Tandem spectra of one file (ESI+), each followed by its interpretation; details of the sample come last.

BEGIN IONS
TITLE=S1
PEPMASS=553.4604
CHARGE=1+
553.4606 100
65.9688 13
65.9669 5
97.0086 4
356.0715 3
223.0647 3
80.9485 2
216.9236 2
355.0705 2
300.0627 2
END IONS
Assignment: Reads as siloxane background ion. This scan alone may not settle the call. RT = 27.0 min Energy setting: 27.5.

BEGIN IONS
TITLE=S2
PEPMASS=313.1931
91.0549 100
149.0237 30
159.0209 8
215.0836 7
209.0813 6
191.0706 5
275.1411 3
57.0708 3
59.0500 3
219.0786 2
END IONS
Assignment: Low-mass fragments fit 91.0549 C7H7+. Tentative formulas, best first: C17H30O3P+, score 0.34. The spectrum may be mixed. RT = 27.0 min Energy setting: 27.5.

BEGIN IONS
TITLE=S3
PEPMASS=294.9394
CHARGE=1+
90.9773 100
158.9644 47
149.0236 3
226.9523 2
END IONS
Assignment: Reads as inorganic or metal-containing ion. RT = 27.0 min Energy setting: 27.5.

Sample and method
Sample origin: Homo sapiens
Instrument: Thermo Q Exactive Orbitrap
Study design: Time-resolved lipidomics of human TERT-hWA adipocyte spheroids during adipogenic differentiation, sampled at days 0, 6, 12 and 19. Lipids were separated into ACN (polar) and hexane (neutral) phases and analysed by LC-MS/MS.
Treatment: adipogenic differentiation cocktail
Extract: ACN phase
Material: Adipocyte spheroids
Method: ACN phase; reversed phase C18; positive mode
Strain: TERT-hWA
Time: day 19
Study: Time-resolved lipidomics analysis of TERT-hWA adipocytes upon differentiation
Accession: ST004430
